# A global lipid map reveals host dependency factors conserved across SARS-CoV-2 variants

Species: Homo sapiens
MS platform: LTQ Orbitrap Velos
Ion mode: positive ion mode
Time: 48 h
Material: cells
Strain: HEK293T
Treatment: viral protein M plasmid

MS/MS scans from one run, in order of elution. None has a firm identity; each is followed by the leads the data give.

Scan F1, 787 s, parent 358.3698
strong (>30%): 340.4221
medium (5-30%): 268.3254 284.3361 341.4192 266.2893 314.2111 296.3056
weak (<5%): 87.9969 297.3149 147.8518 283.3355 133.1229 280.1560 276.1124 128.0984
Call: Tentative composition C22H48NO2+. Some main peaks are unassigned, so the spectrum may be mixed.

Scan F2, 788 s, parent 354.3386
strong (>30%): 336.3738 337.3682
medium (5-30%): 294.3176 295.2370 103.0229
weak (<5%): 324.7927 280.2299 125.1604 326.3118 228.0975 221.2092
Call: Tentative composition C22H44NO2+. Some main peaks are unassigned, so the spectrum may be mixed.

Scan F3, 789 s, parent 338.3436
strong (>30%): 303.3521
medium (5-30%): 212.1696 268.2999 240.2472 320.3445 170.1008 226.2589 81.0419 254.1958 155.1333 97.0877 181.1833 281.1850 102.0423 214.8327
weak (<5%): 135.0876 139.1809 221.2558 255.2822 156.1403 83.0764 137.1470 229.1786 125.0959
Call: The ion is C22H44NO+. A better scan would help confirm this. Some main peaks are unassigned, so the spectrum may be mixed.

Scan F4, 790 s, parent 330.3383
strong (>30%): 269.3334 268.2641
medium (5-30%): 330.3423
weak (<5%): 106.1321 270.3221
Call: The ion is C20H44NO2+. Some main peaks are unassigned, so the spectrum may be mixed.

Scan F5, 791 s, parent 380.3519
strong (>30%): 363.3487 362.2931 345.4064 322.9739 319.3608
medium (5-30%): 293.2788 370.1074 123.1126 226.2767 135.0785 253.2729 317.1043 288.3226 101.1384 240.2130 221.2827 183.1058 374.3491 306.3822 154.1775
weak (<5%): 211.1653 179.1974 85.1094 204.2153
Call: Tentative composition C22H47NNaO2+. This ion alone may not settle the call. Some main peaks are unassigned, so the spectrum may be mixed.

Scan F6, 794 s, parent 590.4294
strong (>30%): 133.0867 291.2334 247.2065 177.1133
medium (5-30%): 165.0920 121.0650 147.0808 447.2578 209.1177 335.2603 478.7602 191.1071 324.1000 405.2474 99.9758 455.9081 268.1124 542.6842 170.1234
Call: Tentatively CCCCCCCCCc1ccc(OCCOCCOCCOCCOCCOCCOCCOCCO)cc1 or a related isomer (C31H56O9, [M+NH4]+). Confidence 0.52.
Fragment ions: 121.0650: C8H9O+; 147.0808: C10H11O+; 165.0920: C10H13O2+; 191.1071: C12H15O2+; 209.1177: C12H17O3+; 247.2065: C17H27O+; 291.2334: C19H31O2+
Candidates for C31H56O9 [M+NH4]+, with the chance of each: CCCCCCCCCc1ccc(OCCOCCOCCOCCOCCOCCOCCOCCO)cc1: 0.34; CCC(C)CCC(CC)c1ccc(OCCOCCOCCOCCOCCOCCOCCOCCO)cc1: 0.04; CCCCCCC(C)(C)c1ccc(OCCOCCOCCOCCOCCOCCOCCOCCO)cc1: 0.04; CCCCC(CCCC)c1ccc(OCCOCCOCCOCCOCCOCCOCCOCCO)cc1: 0.03; none of these: 0.55

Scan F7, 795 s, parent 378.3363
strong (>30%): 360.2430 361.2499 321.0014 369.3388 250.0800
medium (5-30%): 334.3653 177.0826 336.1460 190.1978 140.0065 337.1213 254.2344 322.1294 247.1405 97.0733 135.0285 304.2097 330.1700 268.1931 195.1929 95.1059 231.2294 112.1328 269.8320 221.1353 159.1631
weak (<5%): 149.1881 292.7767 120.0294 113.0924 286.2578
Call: Tentative composition C22H45NNaO2+. This ion alone may not settle the call. Some main peaks are unassigned, so the spectrum may be mixed.

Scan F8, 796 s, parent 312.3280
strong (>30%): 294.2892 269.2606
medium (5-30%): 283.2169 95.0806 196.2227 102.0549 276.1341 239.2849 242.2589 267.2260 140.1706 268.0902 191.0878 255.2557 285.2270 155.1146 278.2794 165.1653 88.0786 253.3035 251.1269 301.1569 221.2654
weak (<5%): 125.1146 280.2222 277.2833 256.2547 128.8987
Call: Tentative composition C20H42NO+. A better scan would help confirm this. Some main peaks are unassigned, so the spectrum may be mixed.

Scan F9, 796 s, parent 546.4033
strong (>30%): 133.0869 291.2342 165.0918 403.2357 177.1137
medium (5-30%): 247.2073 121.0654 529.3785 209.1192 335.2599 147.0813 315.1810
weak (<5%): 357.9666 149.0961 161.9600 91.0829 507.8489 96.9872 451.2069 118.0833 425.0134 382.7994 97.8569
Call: Tentatively CCCCCCCCCc1ccc(OCCOCCOCCOCCOCCOCCOCCO)cc1 or a related isomer (C29H52O8, [M+NH4]+). Confidence 0.51.
Fragment ions: 121.0654: C8H9O+; 147.0813: C10H11O+; 149.0961: C10H13O+; 165.0918: C10H13O2+; 209.1192: C12H17O3+; 247.2073: C17H27O+; 291.2342: C19H31O2+; 315.1810: C16H27O6+; 403.2357: C20H35O8+
Candidates for C29H52O8 [M+NH4]+, with the chance of each: CCCCCCCCCc1ccc(OCCOCCOCCOCCOCCOCCOCCO)cc1: 0.21; CCCCCCC(C)(C)c1ccc(OCCOCCOCCOCCOCCOCCOCCO)cc1: 0.17; none of these: 0.62

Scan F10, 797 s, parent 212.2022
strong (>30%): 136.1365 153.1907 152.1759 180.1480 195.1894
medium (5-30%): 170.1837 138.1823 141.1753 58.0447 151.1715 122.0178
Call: Tentative composition C13H26NO+. Some main peaks are unassigned, so the spectrum may be mixed.

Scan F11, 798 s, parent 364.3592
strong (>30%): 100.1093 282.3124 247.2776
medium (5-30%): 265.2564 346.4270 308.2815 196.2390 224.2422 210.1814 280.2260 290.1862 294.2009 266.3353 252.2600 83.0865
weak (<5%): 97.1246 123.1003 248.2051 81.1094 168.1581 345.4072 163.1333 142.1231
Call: Tentative composition C24H46NO+. A better scan would help confirm this. Some main peaks are unassigned, so the spectrum may be mixed.

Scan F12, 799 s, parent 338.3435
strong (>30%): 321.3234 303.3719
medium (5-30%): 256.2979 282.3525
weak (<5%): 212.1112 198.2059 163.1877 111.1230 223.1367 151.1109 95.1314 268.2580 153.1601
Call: The ion is C22H44NO+. A better scan would help confirm this. Some main peaks are unassigned, so the spectrum may be mixed.

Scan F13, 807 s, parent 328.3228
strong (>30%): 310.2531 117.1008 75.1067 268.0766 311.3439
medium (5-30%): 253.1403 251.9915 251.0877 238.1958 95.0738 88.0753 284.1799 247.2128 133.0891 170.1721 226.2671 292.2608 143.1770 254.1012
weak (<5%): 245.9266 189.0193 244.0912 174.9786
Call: Tentative composition C20H42NO2+. Some main peaks are unassigned, so the spectrum may be mixed.

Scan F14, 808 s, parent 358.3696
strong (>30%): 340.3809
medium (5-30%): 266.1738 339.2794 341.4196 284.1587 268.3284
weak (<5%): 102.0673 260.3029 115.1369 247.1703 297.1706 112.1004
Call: Tentative composition C22H48NO2+. Some main peaks are unassigned, so the spectrum may be mixed.

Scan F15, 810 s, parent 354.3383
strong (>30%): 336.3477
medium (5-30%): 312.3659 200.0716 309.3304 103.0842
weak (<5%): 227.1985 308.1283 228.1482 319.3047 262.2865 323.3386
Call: Tentative composition C22H44NO2+. A better scan would help confirm this. Some main peaks are unassigned, so the spectrum may be mixed.

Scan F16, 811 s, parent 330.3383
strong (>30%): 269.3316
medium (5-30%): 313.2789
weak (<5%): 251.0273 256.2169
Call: The ion is C20H44NO2+. A better scan would help confirm this. Some main peaks are unassigned, so the spectrum may be mixed.
